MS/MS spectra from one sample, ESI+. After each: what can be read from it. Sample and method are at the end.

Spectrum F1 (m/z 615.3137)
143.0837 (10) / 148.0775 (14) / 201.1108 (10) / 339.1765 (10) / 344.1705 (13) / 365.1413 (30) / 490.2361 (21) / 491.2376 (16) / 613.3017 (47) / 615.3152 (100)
Likely formula C33H44N4O6 ([M+Na]+, ion C33H44N4NaO6+). This ion alone may not settle the call. Confidence 0.82. Eluted at 3.7 min.
Annotated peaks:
  615.3152 C33H44N4NaO6+ precursor
  344.1705 C20H23N3NaO+
  143.0837 C11H11+

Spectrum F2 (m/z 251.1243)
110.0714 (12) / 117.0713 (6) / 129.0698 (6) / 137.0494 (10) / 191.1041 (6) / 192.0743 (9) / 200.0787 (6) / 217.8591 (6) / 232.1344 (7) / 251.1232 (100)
Tentative composition C12H20NaO4+. This ion alone may not settle the call. Eluted at 3.8 min.

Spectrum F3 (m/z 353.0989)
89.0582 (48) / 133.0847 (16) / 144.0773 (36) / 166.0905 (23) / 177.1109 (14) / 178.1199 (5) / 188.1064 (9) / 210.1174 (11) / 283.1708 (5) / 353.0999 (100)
Low-mass fragments fit 89.0582 C4H9O2+. Possible markers: 89.0582 (polyethylene glycol unit). Eluted at 3.1 min.

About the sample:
Organism: Homo sapiens
Acquired on: maXis impact HD
This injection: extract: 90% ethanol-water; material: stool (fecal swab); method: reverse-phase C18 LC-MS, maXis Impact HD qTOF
Dataset: American Gut Phase 1 - Metabolomics
Keywords: human, stool, fecal, metabolome
